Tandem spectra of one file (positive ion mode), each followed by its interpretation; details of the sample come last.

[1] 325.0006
{(105.0232, 39) (131.0502, 43)(C9H7O+) (153.0759, 67) (155.0478, 219)(C11H7O+) (173.0583, 112)(C11H9O2+) (175.0401, 38) (183.0439, 624)(C12H7O2+) (184.0487, 90) (187.0389, 220)(C11H7O3+) (188.0374, 56) (199.0308, 133) (200.0395, 49) (201.0565, 209) (211.0500, 36) (215.0330, 106)(C12H7O4+) (216.0254, 44) (227.0372, 99) (228.0949, 56) (233.0320, 71) (234.0411, 94) (244.0345, 115) (244.9843, 86) (245.0452, 1000)(C13H9O5+ (SO3 lost)) (246.0479, 112) (248.8792, 36) (251.0484, 75) (259.0955, 37) (295.1132, 37)}
-> Best ion formula, uncertain: C13H9O8S+. (p = 0.85). RT = 212 s

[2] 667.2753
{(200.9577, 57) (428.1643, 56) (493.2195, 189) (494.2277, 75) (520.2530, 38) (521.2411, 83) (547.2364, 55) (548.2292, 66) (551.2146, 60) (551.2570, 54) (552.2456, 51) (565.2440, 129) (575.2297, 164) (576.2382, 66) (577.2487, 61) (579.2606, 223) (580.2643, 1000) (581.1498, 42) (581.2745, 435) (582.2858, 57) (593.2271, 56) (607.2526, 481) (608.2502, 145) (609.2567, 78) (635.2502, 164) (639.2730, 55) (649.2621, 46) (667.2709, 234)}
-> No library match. No formula scored well. Neutral losses: CH4O to 635.2502, C2H4O2 to 607.2526, C3H2O3 to 581.2745. RT = 466 s

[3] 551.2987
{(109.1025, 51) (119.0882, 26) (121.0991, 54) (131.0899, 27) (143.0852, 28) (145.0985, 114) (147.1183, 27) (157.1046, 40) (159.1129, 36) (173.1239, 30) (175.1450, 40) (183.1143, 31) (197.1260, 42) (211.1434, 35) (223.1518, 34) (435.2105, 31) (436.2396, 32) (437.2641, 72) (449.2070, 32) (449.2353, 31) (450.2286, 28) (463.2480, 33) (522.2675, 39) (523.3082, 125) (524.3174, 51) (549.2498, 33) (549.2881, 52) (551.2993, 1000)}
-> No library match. No formula scored well. Neutral losses: CO to 523.3082. Low-mass fragments fit 109.1025 C8H13+. RT = 506 s

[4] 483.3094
{(95.0893, 247) (105.0715, 382) (107.0829, 245) (109.1030, 358) (119.0873, 435) (121.1019, 224)(C9H13+) (133.0997, 236)(C10H13+) (135.1180, 389)(C10H15+) (145.1018, 519)(C11H13+) (147.1155, 288)(C11H15+) (157.0956, 213) (159.1174, 1000)(C12H15+) (161.1303, 677) (173.1344, 901) (175.1453, 343) (177.1659, 257) (185.1326, 741)(C14H17+) (187.1460, 613) (199.1487, 517)(C15H19+) (201.1599, 726) (205.1196, 297) (217.1629, 224) (219.1441, 308) (219.1726, 374)(C15H23O+) (231.1388, 451)(C15H19O2+) (233.1171, 253)(C14H17O3+) (245.1550, 413)(C16H21O2+) (291.1620, 279)}
-> Best ion formula, uncertain: C30H43O5+. This spectrum alone may not be enough to confirm it. (p = 0.57). RT = 247 s

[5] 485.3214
{(95.0865, 661)(C7H11+) (105.0694, 310)(C8H9+) (119.0848, 469)(C9H11+) (133.1062, 684) (137.0963, 322)(C9H13O+) (159.1086, 520) (169.0957, 322) (175.1111, 339)(C12H15O+) (175.1490, 437)(C13H19+) (177.1601, 494) (184.1193, 307) (185.1304, 494)(C14H17+) (187.1465, 362)(C14H19+) (189.1655, 374) (201.1685, 339) (203.1472, 319) (203.1796, 506)(C15H23+) (205.1567, 776)(C14H21O+) (209.1019, 316) (213.1662, 428) (215.1752, 466) (225.1560, 529) (259.1675, 371)(C17H23O2+) (277.1226, 457) (339.2672, 396)(C24H35O+) (412.2874, 382) (413.2679, 1000)(C26H37O4+ (C4H8O lost)) (470.3008, 310)}
-> C30H45O5+; most likely C30H44O5 as [M+H]+. No structure assigned. This scan alone may not settle the call. (p = 0.72). RT = 279 s

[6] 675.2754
{(200.9510, 38) (501.2318, 34) (523.2045, 28) (529.2580, 54) (555.2337, 77) (565.1769, 31) (565.2793, 167) (566.2924, 42)(C36H40NO5+) (573.2500, 100) (574.2524, 44) (583.2275, 58) (584.2365, 319) (585.2430, 116) (587.1160, 34) (587.2621, 1000) (588.1415, 32) (588.2667, 559) (589.2650, 117) (600.2347, 77)(C36H35NNaO6+ (CH5N3O lost)) (601.2588, 31) (615.2618, 112) (616.2467, 29) (616.2675, 35) (643.2514, 344)(C36H36N4NaO6+ (CH4O lost)) (644.2466, 130) (645.2552, 32) (647.2950, 27) (675.2793, 685)(precursor)}
-> C37H40N4NaO7+; most likely C37H40N4O7 as [M+Na]+. No structure assigned. Likely class: Tetrapyrroles and derivatives. Another ion of the same compound would help confirm this. (p = 0.90). RT = 487 s

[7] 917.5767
{(135.0020, 23) (158.9644, 22) (200.9506, 43) (226.9524, 133) (270.9742, 32) (362.9318, 31) (430.9037, 25) (480.2433, 20) (551.2604, 1000)(C33H35N4O4+) (552.1456, 28) (552.2693, 658) (553.2667, 142) (554.2769, 36) (579.2543, 49)(C34H35N4O5+) (606.2493, 24) (607.2593, 55)(C35H35N4O6+) (608.2325, 22) (638.2773, 30) (639.1909, 57) (639.2780, 391)(C36H39N4O7+) (640.2851, 120) (641.2727, 32) (830.5731, 97) (831.5140, 31) (831.5843, 44)(C53H75N4O4+ (C3H2O3 lost)) (886.5737, 23) (917.5795, 245)(precursor)}
-> Best ion formula, uncertain: C56H77N4O7+. (p = 0.68). RT = 693 s.
Ranked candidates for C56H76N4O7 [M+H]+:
- C=Cc1c(C)c2cc3nc(c4c5nc(cc6[nH]c(cc1[nH]2)c(C)c6CC)C(C)=C5C(=O)OC4(OC)C(=O)OC)C(CCC(=O)OCC=C(C)CCCC(C)CCCC(C)CCCC(C)C)C3C 0.16
- C=Cc1c2[nH]c(c1C)C=C1N=C(C(=C(O)C(=O)OC)C3=NC(=CC4=NC(=C2)C(C)=C4CC)C(C)=C3C(=O)OC)C(CCC(=O)OCC=C(C)CCCC(C)CCCC(C)CCCC(C)C)C1C 0.06
- none of these 0.78

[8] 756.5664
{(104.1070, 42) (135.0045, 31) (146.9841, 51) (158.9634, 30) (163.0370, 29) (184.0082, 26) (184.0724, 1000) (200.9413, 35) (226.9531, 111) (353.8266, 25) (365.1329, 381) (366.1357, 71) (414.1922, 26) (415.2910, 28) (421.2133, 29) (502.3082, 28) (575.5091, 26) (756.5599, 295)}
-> Best ion formula, uncertain: C43H81NO7P+. RT = 494 s

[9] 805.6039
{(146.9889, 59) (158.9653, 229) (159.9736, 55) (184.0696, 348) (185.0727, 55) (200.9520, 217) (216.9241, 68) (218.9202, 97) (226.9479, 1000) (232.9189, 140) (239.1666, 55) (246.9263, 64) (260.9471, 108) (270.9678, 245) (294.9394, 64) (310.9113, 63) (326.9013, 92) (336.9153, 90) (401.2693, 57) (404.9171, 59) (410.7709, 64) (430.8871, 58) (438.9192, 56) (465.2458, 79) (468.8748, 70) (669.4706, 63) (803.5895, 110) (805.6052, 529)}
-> Best ion formula, uncertain: C43H86N2O9P+. RT = 569 s

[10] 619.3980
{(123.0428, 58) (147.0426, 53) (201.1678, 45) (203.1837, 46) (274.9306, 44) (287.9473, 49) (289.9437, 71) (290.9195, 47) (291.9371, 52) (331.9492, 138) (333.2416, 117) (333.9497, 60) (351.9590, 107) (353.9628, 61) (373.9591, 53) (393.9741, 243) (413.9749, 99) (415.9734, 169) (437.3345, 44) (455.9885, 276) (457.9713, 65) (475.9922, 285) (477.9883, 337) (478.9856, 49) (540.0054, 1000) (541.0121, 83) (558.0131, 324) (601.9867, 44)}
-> Best ion formula, uncertain: C32H60O9P+. Another ion of the same compound would help confirm this. Much of the strong signal is not assigned to this ion. RT = 410 s

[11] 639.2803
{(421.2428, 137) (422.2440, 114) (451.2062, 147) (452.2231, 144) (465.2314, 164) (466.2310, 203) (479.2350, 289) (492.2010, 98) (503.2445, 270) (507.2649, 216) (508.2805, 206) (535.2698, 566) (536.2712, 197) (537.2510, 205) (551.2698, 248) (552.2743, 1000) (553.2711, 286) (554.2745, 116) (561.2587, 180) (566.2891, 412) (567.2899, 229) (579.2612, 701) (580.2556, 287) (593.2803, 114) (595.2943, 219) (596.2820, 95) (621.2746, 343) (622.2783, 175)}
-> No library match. No formula scored well. Neutral losses: H2O to 621.2746, CO2 to 595.2943, C2H4O2 to 579.2612. RT = 473 s

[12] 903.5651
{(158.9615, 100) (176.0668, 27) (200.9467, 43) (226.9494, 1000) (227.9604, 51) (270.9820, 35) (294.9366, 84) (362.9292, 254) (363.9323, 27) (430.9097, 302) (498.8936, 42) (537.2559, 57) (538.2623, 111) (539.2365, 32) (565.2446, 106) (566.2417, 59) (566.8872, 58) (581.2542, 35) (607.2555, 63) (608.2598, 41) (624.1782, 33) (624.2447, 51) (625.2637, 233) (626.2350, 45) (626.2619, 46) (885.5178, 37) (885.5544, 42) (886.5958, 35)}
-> Best ion formula, uncertain: C55H75N4O7+. Much of the strong signal is not assigned to this ion. RT = 678 s

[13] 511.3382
{(183.1141, 44) (201.1673, 73) (224.9601, 39) (284.1989, 43) (415.0667, 39) (467.3499, 357)(C29H48NaO3+ (CO2 lost)) (468.3215, 38) (468.3552, 91) (469.3425, 46) (511.3362, 1000)(precursor)}
-> [M+Na]+ of C30H48O5; best candidate, uncertain: euscaphic acid, CC1CCC2(C(=O)O)CCC3(C)C(=CCC4C5(C)CC(O)C(O)C(C)(C)C5CCC43C)C2C1(C)O. (p = 0.55). RT = 317 s.
Ranked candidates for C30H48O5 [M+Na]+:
- euscaphic acid, CC1CCC2(C(=O)O)CCC3(C)C(=CCC4C5(C)CC(O)C(O)C(C)(C)C5CCC43C)C2C1(C)O 0.55
- Asiatic Acid, CC1CCC2(C(=O)O)CCC3(C)C(=CCC4C5(C)CC(O)C(O)C(C)(CO)C5CCC43C)C2C1C 0.15
- none of these 0.30

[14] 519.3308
{(107.0864, 445)(C8H11+) (109.1018, 236)(C8H13+) (121.1033, 299) (125.0963, 265)(C8H13O+) (133.1015, 519)(C10H13+) (135.1173, 235)(C10H15+) (145.1010, 440)(C11H13+) (147.1148, 233) (159.1165, 704)(C12H15+) (161.1337, 381)(C12H17+) (173.1331, 841)(C13H17+) (175.1495, 336)(C13H19+) (185.1336, 402)(C14H17+) (187.1470, 605)(C14H19+) (191.1769, 309) (199.1490, 523)(C15H19+) (201.1640, 1000)(C15H21+) (213.1627, 221)(C16H21+) (219.1382, 338)(C14H19O2+) (219.1729, 330)(C15H23O+) (231.1324, 365) (245.1543, 543)(C16H21O2+) (247.1322, 296)(C15H19O3+) (259.1304, 294)(C16H19O3+) (277.1391, 264) (291.1566, 324)(C17H23O4+) (437.2981, 247) (483.3101, 205)(C30H43O5+ (2 H2O lost))}
-> Best ion formula, uncertain: C30H47O7+. (p = 0.76). RT = 247 s

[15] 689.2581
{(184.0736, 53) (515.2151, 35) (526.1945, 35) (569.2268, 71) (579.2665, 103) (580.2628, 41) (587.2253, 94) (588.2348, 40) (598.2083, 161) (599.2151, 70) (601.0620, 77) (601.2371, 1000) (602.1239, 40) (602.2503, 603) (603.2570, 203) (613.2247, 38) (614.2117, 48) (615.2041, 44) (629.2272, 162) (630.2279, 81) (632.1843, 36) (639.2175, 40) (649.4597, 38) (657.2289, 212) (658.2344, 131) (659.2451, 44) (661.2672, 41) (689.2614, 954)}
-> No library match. No formula scored well. Neutral losses: CH4O to 657.2289, C3H2O3 to 603.2570. RT = 467 s

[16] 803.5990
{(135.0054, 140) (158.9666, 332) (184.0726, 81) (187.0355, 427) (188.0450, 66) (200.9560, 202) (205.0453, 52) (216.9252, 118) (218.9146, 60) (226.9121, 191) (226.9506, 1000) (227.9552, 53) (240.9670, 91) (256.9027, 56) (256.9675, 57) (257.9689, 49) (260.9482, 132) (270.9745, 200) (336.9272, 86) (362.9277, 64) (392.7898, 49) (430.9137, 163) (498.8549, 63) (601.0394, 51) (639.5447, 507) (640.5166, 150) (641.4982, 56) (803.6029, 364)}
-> Best ion formula, uncertain: C44H85NO9P+. The selected precursor is its M+1 isotope peak. RT = 635 s

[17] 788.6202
{(124.9929, 23) (184.0728, 1000)(C5H15NO4P+) (185.0766, 92) (331.2239, 484)(C21H31O3+) (332.2264, 150) (333.2364, 259) (334.2407, 47) (335.2514, 375) (336.2568, 93) (337.1074, 161) (338.1091, 39) (477.3333, 159)(C25H50O6P+) (478.3011, 34) (478.3421, 22)}
-> C44H87NO8P+; most likely C44H86NO8P as [M+H]+. No structure assigned. This scan alone may not settle the call. (p = 0.74). RT = 418 s

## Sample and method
Source given for the study: animalia
Mass spectrometer: maXis
Preparation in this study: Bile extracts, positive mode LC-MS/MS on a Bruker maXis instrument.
Material: bile
Method: positive mode LC-MS/MS, maXis
Title: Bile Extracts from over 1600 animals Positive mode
Keywords: Bile Acids, Animals, Bile Salts
